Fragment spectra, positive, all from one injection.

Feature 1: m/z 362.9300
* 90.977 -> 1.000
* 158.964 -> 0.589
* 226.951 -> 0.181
Likely salt cluster ion: C2H9O10SNa6+. It comes off at 13.1 min.

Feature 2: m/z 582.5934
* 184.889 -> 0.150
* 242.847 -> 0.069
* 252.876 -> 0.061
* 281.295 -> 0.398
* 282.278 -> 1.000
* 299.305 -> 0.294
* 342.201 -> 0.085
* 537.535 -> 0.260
Losses from the precursor: C2H7N to 537.535. Peaks explained: 299.305 C18H39N2O+, 282.278 C18H36NO+, 281.295 C18H37N2+. Tentatively N-[2-(hexadecanoylamino)ethyl]octadecanamide, CCCCCCCCCCCCCCCCCC(=O)NCCNC(=O)CCCCCCCCCCCCCCC or a related isomer (C36H72N2O2, [M+NH4]+). It comes off at 13.1 min.
Chance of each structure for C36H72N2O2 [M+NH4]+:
- N-[2-(hexadecanoylamino)ethyl]octadecanamide, CCCCCCCCCCCCCCCCCC(=O)NCCNC(=O)CCCCCCCCCCCCCCC: 63%
- other: 37%

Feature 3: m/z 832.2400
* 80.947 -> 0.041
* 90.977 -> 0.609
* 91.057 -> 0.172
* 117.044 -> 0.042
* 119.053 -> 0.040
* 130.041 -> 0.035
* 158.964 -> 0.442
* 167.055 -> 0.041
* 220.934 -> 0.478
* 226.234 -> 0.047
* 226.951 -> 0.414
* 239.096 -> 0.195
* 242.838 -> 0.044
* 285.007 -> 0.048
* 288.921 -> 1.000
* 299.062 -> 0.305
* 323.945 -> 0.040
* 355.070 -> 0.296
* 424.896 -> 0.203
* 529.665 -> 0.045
Likely siloxane background ion. This scan alone may not settle the call. It comes off at 13.1 min.

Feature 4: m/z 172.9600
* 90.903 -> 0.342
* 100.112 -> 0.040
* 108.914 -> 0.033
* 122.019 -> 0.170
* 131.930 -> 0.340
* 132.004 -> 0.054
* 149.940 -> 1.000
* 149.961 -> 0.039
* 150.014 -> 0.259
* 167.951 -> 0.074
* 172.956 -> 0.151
Likely inorganic or metal-containing ion. It comes off at 13.2 min.

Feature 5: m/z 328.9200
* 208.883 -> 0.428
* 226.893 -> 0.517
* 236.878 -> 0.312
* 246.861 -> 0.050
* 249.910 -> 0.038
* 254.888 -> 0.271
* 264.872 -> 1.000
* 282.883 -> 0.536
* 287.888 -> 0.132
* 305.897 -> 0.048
Likely inorganic or metal-containing ion. It comes off at 13.2 min.

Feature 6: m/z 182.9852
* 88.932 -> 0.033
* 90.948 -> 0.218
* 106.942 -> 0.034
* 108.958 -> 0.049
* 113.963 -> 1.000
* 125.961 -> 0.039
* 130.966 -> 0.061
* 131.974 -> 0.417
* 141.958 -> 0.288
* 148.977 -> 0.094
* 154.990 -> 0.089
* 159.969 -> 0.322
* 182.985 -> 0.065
Likely iron adduct ion: FeC5H7N2O2+. It comes off at 13.2 min.

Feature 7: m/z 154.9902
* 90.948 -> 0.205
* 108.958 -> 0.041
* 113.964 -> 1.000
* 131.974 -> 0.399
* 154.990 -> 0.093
Likely inorganic or metal-containing ion. It comes off at 13.2 min.

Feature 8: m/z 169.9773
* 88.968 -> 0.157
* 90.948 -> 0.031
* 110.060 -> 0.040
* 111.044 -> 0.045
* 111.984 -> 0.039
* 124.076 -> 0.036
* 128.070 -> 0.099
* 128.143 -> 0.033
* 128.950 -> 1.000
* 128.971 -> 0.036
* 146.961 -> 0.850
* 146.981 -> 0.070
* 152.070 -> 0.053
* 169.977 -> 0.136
Likely inorganic or metal-containing ion. It comes off at 13.2 min.

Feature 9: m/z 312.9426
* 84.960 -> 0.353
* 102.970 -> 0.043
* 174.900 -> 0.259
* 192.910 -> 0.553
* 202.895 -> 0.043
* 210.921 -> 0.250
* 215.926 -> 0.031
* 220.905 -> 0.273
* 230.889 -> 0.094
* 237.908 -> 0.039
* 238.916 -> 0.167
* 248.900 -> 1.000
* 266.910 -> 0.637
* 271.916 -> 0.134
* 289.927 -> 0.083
Likely inorganic or metal-containing ion. It comes off at 13.2 min.

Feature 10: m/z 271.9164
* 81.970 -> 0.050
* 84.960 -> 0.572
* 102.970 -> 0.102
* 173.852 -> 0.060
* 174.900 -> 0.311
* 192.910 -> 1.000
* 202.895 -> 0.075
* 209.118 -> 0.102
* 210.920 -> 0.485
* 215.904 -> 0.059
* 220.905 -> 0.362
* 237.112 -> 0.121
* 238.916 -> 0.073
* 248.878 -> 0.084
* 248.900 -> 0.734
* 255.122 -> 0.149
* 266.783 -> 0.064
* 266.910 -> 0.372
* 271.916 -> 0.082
Likely inorganic or metal-containing ion. It comes off at 13.2 min.

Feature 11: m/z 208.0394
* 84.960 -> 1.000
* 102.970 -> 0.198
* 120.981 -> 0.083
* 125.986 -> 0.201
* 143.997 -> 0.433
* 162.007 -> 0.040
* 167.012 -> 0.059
Likely calcium adduct ion: CaC7H10N3O2+. It comes off at 13.3 min.

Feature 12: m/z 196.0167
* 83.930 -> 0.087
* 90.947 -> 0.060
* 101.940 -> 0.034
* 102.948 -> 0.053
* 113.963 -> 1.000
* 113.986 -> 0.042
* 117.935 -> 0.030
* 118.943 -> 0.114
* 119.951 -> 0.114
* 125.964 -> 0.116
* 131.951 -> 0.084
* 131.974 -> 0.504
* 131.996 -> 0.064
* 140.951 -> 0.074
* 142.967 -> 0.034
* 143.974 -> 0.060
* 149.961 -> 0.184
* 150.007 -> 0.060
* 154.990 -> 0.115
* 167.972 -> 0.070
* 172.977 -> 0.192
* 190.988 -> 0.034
Likely inorganic or metal-containing ion. It comes off at 13.3 min.

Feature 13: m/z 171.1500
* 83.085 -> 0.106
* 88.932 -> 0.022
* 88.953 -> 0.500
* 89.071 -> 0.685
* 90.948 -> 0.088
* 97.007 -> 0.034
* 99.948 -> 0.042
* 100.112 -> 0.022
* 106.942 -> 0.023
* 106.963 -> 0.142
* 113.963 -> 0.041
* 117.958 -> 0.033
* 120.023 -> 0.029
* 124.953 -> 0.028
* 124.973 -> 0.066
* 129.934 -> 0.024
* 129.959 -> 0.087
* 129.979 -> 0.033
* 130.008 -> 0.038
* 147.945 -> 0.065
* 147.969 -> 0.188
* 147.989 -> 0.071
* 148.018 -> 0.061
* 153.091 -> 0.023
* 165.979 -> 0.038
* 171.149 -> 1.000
C9H19N2O+; most likely C9H18N2O as [M+H]+. No structure assigned. It comes off at 13.3 min.

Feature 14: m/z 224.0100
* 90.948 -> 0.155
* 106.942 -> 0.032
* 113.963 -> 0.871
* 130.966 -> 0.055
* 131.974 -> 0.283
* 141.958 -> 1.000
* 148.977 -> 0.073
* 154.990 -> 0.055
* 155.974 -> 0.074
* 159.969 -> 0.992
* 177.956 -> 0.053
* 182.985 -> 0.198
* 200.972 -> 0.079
Likely inorganic or metal-containing ion. It comes off at 13.3 min.

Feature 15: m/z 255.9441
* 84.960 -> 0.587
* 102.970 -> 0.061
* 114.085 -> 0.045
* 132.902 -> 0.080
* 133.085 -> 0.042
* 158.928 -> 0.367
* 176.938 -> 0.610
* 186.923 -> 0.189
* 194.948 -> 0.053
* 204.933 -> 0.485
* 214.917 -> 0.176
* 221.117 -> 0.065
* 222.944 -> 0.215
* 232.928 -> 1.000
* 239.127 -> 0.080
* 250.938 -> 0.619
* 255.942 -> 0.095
Likely inorganic or metal-containing ion. It comes off at 13.3 min.

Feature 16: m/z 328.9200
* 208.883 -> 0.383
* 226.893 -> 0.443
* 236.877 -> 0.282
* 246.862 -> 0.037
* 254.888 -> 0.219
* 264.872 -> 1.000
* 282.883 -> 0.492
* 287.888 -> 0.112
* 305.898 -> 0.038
Likely inorganic or metal-containing ion. It comes off at 13.3 min.
